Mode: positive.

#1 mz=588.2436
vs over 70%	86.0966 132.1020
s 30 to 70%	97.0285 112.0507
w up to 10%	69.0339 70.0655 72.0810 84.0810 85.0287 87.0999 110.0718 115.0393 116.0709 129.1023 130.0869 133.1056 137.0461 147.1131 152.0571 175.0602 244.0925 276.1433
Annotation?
Fragments with one fitting formula: 132.1020 C6H14NO2+, 112.0507 C4H6N3O+, 86.0966 C5H12N+. Commonly read as 86.0966 (leucine or isoleucine immonium), though other structures fit. Retention time: 0.4 min.

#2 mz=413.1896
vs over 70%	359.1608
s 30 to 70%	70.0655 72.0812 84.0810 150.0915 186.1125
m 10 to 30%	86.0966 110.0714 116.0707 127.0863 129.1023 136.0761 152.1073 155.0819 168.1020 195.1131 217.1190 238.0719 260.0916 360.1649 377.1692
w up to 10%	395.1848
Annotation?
Mass differences fit 2 H2O to 377.1692. Ion formula probably C17H30N2NaO8+. Another ion of the same compound would help confirm this. Retention time: 0.7 min.

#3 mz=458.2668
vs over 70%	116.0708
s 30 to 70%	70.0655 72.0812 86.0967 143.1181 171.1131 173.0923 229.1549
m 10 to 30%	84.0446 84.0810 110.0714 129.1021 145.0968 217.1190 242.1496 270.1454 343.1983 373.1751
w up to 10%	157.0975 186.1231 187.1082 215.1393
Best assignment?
Fragments with one fitting formula: 171.1131 C8H15N2O2+, 116.0708 C5H10NO2+, 86.0967 C5H12N+. Commonly read as 86.0967 (leucine or isoleucine immonium), though other structures fit. Formula candidates: C25H36N3O5+ 0.16. Retention time: 1.3 min.

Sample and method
Organism or sample type: Mus musculus
Acquired on: Q Exactive
Material: feces
Strain: C57BL/6N
Method: C18 UHPLC, Q Exactive, positive mode
Dataset: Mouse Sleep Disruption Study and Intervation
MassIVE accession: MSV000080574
